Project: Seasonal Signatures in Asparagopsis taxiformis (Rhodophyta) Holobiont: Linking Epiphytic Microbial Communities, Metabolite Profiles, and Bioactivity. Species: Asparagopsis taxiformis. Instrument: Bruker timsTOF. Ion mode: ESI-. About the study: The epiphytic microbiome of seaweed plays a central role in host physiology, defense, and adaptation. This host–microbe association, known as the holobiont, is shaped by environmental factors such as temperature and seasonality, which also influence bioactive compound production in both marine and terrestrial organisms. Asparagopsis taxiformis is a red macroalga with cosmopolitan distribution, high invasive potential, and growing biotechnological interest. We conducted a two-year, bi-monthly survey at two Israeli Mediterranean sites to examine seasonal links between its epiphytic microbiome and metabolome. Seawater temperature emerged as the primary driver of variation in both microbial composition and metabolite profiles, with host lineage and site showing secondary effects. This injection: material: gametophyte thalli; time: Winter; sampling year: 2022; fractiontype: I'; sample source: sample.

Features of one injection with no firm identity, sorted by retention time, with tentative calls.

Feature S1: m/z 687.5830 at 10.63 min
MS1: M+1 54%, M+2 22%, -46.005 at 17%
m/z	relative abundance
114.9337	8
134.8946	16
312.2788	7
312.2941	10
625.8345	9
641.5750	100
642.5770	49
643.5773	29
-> Likely inorganic or metal-containing ion.

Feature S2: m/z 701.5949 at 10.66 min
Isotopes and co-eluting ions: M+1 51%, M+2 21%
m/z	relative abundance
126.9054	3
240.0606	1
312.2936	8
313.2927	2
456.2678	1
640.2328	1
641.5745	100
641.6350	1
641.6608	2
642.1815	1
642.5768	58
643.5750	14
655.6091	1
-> Tentative composition C41H81O8-. Another ion of the same compound would help confirm this.
Peak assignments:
641.5745: C39H77O6- (C2H4O2 lost)

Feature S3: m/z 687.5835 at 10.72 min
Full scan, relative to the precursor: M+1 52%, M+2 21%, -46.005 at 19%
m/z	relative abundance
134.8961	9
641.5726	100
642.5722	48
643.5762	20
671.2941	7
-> Likely inorganic or metal-containing ion.

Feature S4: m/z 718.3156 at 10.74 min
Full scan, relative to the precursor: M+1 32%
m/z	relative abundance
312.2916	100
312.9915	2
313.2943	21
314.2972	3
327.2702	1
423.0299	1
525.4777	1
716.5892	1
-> Ranked ion formulas (unconfirmed): C41H53NO4PS2- (91% of fragment height).

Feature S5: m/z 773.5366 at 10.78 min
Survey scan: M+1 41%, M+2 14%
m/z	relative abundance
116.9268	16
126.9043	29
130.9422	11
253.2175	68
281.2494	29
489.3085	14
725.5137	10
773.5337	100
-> C42H78O10P-; most likely C42H79O10P as [M-H]-. No structure assigned.
Peak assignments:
773.5337: precursor
725.5137: C41H74O8P- (CH4O2 lost)
281.2494: C18H33O2-
253.2175: C16H29O2-

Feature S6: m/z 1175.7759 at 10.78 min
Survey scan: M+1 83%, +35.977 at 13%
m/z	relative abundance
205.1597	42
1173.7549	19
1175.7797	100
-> C73H107O12-; most likely C73H108O12 as [M-H]-. No structure assigned. Likely class: Carboxylic acids and derivatives. A better scan would help confirm this.
Possible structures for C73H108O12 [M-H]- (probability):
Antioxidant 1010, CC(C)(C)c1cc(CCC(=O)OCC(COC(=O)CCc2cc(C(C)(C)C)c(O)c(C(C)(C)C)c2)(COC(=O)CCc2cc(C(C)(C)C)c(O)c(C(C)(C)C)c2)COC(=O)CCc2cc(C(C)(C)C)c(O)c(C(C)(C)C)c2)cc(C(C)(C)C)c1O: 0.30
CC(C)(C)c1cc(CCC(=O)OCC(C)(C)C(OC(=O)CCc2cc(C(C)(C)C)c(O)c(C(C)(C)C)c2)(OC(=O)CCc2cc(C(C)(C)C)c(O)c(C(C)(C)C)c2)OC(=O)CCc2cc(C(C)(C)C)c(O)c(C(C)(C)C)c2)cc(C(C)(C)C)c1O: 0.12
CC(C)(C)c1cc(CCC(=O)OCC(C)(COC(=O)CCc2cc(C(C)(C)C)c(O)c(C(C)(C)C)c2)C(OC(=O)CCc2cc(C(C)(C)C)c(O)c(C(C)(C)C)c2)OC(=O)CCc2cc(C(C)(C)C)c(O)c(C(C)(C)C)c2)cc(C(C)(C)C)c1O: 0.08
none of these: 0.50
Peak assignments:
1175.7797: precursor
205.1597: C14H21O-

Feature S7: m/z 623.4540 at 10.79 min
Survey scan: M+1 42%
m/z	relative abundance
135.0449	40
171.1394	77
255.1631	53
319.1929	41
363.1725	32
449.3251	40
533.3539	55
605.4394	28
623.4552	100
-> Tentative composition C36H63O8-. A better scan would help confirm this.

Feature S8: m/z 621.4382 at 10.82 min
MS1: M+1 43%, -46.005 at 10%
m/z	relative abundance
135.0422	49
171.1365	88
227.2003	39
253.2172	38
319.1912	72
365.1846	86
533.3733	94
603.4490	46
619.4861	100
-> Tentative composition C36H61O8-. A better scan would help confirm this. Much of the strong signal is not assigned to this ion.

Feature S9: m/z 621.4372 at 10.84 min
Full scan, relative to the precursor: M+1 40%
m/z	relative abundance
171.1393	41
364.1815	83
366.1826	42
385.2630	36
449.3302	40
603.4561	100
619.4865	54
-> The ion is C36H61O8-. A better scan would help confirm this. Much of the strong signal is not assigned to this ion.

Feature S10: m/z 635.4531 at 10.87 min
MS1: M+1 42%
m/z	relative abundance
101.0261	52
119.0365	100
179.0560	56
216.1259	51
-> The ion is C37H63O8-. A better scan would help confirm this. Much of the strong signal is not assigned to this ion.

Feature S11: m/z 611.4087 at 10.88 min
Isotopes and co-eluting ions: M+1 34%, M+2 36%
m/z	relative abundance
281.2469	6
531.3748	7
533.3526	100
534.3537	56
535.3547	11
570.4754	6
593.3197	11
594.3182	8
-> Tentative composition C35H60ClO6-. Another ion of the same compound would help confirm this. Much of the strong signal is not assigned to this ion.

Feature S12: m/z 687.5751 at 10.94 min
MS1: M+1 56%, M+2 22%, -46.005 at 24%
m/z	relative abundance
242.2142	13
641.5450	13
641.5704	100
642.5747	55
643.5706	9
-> Likely inorganic or metal-containing ion.

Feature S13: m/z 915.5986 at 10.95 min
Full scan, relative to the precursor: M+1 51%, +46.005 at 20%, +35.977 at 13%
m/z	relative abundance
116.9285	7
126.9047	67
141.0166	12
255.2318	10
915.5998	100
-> Tentative composition C56H83O10-. A better scan would help confirm this.

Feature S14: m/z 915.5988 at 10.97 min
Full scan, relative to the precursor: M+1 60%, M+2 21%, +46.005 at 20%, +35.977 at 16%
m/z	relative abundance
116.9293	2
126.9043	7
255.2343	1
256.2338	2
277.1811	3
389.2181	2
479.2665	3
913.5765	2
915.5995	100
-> Tentative composition C56H83O10-.

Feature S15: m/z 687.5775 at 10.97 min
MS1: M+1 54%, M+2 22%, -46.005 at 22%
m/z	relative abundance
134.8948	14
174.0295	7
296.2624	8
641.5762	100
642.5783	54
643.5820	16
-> Likely inorganic or metal-containing ion.
